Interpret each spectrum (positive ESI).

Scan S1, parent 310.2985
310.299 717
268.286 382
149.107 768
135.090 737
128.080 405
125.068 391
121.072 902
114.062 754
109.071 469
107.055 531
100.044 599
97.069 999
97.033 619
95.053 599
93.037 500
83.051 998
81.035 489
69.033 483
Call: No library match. No confident formula. Losses from the precursor: C2H2O to 268.286. It comes off at 441 s.

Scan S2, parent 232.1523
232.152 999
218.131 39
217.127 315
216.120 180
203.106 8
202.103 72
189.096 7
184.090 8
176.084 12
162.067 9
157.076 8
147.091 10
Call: Reads as calcium adduct ion (CaC14H24+). (p = 0.66). It comes off at 342 s.

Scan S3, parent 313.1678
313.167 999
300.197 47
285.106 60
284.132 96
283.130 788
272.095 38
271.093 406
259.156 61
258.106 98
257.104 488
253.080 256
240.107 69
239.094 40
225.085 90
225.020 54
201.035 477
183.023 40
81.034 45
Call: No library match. No confident formula. Losses from the precursor: C4H8 to 257.104. Small ions: 81.034 C5H5O+. It comes off at 399 s.

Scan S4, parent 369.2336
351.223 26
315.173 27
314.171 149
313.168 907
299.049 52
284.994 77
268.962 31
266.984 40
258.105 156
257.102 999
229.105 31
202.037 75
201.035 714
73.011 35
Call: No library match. Formula candidates: C21H29N4O2+ (56% of fragment height). Losses from the precursor: C4H8 to 313.168. It comes off at 398 s.

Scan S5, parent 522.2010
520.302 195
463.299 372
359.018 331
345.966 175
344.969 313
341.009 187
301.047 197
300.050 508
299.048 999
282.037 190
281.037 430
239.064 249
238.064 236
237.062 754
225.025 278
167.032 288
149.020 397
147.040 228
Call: Ion formula probably C25H32NO11+. (p = 0.54). It comes off at 446 s.
Peak assignments: 300.050 = C15H10NO6+ | 282.037 = C15H8NO5+ | 225.025 = C6H9O9+

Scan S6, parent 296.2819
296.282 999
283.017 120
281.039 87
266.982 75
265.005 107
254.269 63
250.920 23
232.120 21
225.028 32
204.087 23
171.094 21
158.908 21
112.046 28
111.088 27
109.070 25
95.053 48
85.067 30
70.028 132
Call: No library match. No confident formula. Losses from the precursor: C2H2O to 254.269. Small ions: 70.028 C3H4NO+. It comes off at 299 s.

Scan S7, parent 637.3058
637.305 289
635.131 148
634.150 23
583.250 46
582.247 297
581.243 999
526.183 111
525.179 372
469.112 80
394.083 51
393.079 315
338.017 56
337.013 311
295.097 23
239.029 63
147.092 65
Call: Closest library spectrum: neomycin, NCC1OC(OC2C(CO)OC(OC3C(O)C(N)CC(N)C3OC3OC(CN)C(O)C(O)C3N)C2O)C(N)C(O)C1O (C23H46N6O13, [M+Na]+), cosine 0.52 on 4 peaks; too weak to name it. No confident formula. It comes off at 419 s.

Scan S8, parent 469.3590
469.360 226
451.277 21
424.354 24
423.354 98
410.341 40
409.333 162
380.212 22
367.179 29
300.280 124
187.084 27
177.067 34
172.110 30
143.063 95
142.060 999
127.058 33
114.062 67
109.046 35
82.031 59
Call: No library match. No confident formula. Losses from the precursor: C2H4O2 to 409.333. Small ions: 142.060 C5H8N3O2+. It comes off at 264 s.

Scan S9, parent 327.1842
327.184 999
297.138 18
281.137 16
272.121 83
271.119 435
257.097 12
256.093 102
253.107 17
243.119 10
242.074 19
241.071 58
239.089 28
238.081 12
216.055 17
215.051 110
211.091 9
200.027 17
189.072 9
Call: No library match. Formula candidates: C17H27O6+ (52% of fragment height); C18H23N4O2+ (44% of fragment height). Losses from the precursor: C4H8 to 271.119. It comes off at 450 s.

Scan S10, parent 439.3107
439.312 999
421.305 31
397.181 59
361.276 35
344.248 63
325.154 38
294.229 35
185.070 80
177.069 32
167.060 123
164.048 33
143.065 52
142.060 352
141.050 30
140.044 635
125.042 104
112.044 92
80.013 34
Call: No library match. No confident formula. Small ions: 140.044 C5H6N3O2+, 80.013 C4H2NO+. It comes off at 314 s.

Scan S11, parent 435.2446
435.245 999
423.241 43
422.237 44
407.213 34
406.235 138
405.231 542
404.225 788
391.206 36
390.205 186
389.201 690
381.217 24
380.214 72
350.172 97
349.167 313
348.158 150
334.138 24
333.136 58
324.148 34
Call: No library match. No confident formula. Losses from the precursor: CH2O to 405.231, C2H6O to 389.201. It comes off at 455 s.

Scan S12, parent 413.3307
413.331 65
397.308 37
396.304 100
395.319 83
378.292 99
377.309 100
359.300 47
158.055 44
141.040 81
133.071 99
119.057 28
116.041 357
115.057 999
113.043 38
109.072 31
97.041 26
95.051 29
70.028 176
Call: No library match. Formula candidates: C22H45N4OS+ (65% of fragment height). Small ions: 70.028 C3H4NO+. It comes off at 265 s.

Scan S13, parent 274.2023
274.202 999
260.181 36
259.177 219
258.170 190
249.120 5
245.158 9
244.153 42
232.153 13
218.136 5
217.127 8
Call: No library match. Formula candidates: C14H28NO4+ (70% of fragment height). It comes off at 406 s.

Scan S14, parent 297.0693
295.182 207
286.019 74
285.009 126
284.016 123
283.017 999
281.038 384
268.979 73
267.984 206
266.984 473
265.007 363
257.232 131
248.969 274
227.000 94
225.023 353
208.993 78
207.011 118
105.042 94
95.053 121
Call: Likely metal adduct ion. This scan alone may not settle the call. (p = 0.66). It comes off at 423 s.

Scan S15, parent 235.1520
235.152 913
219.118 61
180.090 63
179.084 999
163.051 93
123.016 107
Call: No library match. Formula candidates: C18H19+ (36% of fragment height). Under C18H19+: main product ions: 219.118 C17H15+, 179.084 C14H11+. It comes off at 301 s.

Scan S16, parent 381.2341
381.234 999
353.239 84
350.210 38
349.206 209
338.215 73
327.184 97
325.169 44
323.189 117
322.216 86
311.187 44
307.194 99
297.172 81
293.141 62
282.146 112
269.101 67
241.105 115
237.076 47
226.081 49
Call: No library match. No confident formula. Losses from the precursor: CH4O to 349.206, C4H8 to 325.169. It comes off at 454 s.

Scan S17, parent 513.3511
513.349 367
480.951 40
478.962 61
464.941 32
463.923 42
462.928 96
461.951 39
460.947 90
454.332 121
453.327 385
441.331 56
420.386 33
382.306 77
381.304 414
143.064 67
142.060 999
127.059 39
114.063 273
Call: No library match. No confident formula. Losses from the precursor: C2H4O2 to 453.327, C5H8O4 to 381.304. Small ions: 142.060 C5H8N3O2+. It comes off at 283 s.

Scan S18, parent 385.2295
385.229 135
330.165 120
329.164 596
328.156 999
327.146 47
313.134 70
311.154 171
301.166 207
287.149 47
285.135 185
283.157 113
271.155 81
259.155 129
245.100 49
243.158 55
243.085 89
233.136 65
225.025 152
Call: Ion formula probably C26H29N2O+. (p = 0.55). It comes off at 392 s.
Peak assignments: 385.229 = C26H29N2O+ precursor | 329.164 = C22H21N2O+ | 313.134 = C21H17N2O+ | 311.154 = C22H19N2+

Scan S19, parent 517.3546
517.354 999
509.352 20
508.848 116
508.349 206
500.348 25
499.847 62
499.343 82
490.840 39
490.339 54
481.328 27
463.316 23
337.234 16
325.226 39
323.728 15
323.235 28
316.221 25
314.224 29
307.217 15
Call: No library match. No confident formula. Losses from the precursor: HCN to 490.339, 2 H2O to 481.328, 3 H2O to 463.316. It comes off at 269 s.

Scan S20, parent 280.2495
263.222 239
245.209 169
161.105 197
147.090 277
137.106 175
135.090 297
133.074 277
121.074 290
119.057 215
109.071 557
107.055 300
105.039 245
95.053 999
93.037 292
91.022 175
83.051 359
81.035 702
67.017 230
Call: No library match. No confident formula. Losses from the precursor: H2O + NH3 to 245.209. It comes off at 371 s.

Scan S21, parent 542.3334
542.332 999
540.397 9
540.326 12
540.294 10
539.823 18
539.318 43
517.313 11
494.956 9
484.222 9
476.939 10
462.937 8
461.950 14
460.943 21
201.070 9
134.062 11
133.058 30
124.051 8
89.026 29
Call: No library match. No confident formula. It comes off at 306 s.

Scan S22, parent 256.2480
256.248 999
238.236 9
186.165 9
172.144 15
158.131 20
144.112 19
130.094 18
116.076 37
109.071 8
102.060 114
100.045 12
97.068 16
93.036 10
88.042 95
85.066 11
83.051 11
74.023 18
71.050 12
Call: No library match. No confident formula. It comes off at 388 s.

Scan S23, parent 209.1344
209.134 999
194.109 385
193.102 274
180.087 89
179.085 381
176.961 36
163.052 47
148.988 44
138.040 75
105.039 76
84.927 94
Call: Ion formula probably C16H17+. (p = 0.88). It comes off at 263 s.
Peak assignments: 209.134 = C16H17+ precursor | 193.102 = C15H13+ | 179.085 = C14H11+

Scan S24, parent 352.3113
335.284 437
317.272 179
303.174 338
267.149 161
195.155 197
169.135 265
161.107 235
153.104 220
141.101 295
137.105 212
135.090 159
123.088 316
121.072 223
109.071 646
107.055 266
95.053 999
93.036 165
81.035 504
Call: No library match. No confident formula. Losses from the precursor: H2O + NH3 to 317.272. Small ions: 81.035 C5H5O+. It comes off at 381 s.

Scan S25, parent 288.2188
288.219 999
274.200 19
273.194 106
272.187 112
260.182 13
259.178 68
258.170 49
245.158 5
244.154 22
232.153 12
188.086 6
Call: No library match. Formula candidates: C15H30NO4+ (85% of fragment height). Under C15H30NO4+: assigned ions: 272.187 C14H26NO4+, 258.170 C13H24NO4+, 244.154 C12H22NO4+, 232.153 C11H22NO4+. Losses from the precursor: C4H8 to 232.153. It comes off at 427 s.

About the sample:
Source: Rivulariaceae (cyanobacteria)
MS platform: maXis
Method: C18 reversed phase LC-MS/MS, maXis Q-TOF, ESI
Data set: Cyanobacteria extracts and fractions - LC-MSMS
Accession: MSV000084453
